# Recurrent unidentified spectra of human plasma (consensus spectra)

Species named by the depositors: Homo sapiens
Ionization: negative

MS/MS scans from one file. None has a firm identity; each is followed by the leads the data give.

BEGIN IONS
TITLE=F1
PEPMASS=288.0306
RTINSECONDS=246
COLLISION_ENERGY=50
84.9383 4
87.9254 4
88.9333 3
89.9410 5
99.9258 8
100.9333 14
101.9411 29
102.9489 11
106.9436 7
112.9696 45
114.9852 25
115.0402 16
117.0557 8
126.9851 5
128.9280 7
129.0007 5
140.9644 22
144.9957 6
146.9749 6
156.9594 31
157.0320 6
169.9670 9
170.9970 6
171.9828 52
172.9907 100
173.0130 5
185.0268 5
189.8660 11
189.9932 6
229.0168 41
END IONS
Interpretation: Reads as inorganic or metal-containing ion. Confidence 0.65.

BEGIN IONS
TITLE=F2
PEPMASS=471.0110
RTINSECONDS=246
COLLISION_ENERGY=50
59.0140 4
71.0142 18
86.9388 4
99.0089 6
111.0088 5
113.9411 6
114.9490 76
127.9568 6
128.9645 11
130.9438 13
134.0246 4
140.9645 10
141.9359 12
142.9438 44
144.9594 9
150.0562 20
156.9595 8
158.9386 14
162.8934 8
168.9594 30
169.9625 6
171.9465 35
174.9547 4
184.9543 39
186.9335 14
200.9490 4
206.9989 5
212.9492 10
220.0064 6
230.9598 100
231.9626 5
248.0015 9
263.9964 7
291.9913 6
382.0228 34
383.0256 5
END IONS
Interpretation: Reads as inorganic or metal-containing ion. Confidence 0.80.

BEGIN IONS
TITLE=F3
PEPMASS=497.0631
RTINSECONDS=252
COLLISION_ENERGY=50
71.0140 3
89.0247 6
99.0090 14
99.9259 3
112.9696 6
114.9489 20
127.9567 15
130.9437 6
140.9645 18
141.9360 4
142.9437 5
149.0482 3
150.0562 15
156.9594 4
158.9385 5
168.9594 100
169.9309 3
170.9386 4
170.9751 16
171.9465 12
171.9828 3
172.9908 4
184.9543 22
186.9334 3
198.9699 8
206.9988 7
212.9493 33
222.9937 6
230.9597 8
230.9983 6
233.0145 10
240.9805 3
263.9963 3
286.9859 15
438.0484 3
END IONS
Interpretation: Reads as inorganic or metal-containing ion. Confidence 0.65.

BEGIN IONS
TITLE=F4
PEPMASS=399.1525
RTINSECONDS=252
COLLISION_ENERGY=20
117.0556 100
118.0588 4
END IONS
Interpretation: Fragments with one fitting formula: 117.0556 C5H9O3-. Tentative formulas, best first: C16H23N4O8- (72% of fragment height). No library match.

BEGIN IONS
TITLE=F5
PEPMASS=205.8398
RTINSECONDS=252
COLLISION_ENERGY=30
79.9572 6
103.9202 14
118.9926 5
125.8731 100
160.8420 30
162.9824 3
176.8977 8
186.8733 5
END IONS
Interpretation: Reads as inorganic or metal-containing ion. Confidence 0.80.

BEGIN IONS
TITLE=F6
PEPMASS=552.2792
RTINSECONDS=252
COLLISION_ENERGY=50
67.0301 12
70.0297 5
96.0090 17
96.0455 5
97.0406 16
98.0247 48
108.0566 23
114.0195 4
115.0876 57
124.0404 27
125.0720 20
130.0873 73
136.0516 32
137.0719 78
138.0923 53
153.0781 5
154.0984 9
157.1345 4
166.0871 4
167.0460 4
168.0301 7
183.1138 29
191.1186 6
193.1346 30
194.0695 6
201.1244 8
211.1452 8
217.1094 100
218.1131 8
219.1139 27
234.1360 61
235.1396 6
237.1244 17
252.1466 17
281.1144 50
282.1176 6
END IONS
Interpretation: Fragments with one fitting formula: 154.0984 C7H12N3O-, 153.0781 C6H9N4O-, 138.0923 C8H12NO-, 137.0719 C7H9N2O-, 130.0873 C6H12NO2-, 125.0720 C6H9N2O-, 124.0404 C6H6NO2-, 115.0876 C5H11N2O-, 108.0566 C5H6N3-, 98.0247 C4H4NO2-, 97.0406 C4H5N2O-, 96.0090 C4H2NO2-, 67.0301 C3H3N2-. Tentative formulas, best first: C24H38N7O8- (100% of fragment height). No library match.

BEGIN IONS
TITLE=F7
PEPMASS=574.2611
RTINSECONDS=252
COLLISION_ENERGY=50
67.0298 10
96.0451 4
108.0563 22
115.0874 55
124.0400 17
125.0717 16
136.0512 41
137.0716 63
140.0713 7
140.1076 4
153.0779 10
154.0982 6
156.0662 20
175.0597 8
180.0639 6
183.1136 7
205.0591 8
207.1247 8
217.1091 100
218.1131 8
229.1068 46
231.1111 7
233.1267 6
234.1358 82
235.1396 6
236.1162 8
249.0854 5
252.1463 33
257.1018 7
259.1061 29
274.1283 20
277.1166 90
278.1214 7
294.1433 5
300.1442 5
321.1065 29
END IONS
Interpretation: Fragments with one fitting formula: 156.0662 C7H10NO3-, 154.0982 C7H12N3O-, 153.0779 C6H9N4O-, 140.0713 C7H10NO2-, 137.0716 C7H9N2O-, 125.0717 C6H9N2O-, 124.0400 C6H6NO2-, 115.0874 C5H11N2O-, 108.0563 C5H6N3-, 67.0298 C3H3N2-. No formula scored well. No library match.

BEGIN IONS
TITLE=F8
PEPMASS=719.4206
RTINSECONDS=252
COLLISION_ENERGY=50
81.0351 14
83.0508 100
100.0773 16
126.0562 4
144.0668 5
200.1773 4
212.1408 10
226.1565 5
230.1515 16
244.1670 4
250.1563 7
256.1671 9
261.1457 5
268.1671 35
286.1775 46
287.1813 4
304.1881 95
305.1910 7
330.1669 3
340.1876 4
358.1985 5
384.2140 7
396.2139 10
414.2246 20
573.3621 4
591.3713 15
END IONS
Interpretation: Fragments with one fitting formula: 144.0668 C6H10NO3-, 81.0351 C5H5O-. No formula scored well. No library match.

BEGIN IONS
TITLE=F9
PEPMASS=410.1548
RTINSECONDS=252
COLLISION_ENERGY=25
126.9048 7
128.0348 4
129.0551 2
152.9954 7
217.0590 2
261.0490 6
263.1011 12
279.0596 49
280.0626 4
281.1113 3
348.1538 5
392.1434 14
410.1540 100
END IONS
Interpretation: Neutral losses: H2O to 392.1434. Fragments with one fitting formula: 128.0348 C5H6NO3-. No formula scored well. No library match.

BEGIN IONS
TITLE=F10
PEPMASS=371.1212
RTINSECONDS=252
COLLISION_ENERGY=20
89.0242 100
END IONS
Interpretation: Fragments with one fitting formula: 89.0242 C3H5O3-. Often a marker: 89.0242 (lactate); isomers are possible. Tentative formulas, best first: C14H19N4O8- (71% of fragment height). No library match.

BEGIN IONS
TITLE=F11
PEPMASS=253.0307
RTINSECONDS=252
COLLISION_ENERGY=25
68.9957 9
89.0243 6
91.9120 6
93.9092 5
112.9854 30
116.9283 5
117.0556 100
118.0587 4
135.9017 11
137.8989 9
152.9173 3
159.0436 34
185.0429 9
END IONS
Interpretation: No formula scored well. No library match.

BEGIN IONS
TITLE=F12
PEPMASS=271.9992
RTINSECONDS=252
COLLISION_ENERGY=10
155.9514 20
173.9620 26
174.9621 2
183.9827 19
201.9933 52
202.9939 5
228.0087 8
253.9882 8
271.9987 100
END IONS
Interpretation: Neutral losses: H2O to 253.9882, CO2 to 228.0087. Tentative formulas, best first: C8H6N3O6S- (68% of fragment height). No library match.

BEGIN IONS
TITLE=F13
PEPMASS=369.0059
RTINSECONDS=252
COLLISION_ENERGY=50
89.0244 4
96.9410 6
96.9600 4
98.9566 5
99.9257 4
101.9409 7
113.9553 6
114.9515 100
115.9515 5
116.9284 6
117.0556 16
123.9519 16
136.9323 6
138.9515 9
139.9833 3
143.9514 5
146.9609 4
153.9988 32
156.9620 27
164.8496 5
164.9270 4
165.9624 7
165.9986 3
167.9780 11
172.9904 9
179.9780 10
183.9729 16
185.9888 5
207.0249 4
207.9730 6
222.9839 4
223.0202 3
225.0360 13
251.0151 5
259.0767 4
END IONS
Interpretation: Reads as inorganic or metal-containing ion. Confidence 0.80.

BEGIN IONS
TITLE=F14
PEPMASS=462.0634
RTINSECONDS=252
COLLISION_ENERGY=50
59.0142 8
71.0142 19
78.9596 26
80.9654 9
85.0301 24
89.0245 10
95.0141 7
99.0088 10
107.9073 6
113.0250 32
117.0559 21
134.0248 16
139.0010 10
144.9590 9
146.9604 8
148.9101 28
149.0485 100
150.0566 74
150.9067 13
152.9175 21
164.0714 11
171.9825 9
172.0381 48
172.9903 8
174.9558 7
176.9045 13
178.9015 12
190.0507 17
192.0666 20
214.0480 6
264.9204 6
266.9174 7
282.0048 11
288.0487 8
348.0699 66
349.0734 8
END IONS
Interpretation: Fragments with one fitting formula: 117.0559 C5H9O3-, 99.0088 C4H3O3-, 95.0141 C5H3O2-, 89.0245 C3H5O3-, 71.0142 C3H3O2-, 59.0142 C2H3O2-. No formula scored well. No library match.

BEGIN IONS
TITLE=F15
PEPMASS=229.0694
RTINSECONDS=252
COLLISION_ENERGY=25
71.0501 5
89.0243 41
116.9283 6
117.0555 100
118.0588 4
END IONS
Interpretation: Fragments with one fitting formula: 117.0555 C5H9O3-, 89.0243 C3H5O3-. Often a marker: 89.0243 (lactate); isomers are possible. No formula scored well. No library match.

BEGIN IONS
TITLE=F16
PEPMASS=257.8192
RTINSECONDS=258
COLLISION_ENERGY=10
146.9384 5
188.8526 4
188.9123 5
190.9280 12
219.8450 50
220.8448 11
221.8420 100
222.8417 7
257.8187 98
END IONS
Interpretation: Reads as inorganic or metal-containing ion. Confidence 0.80.
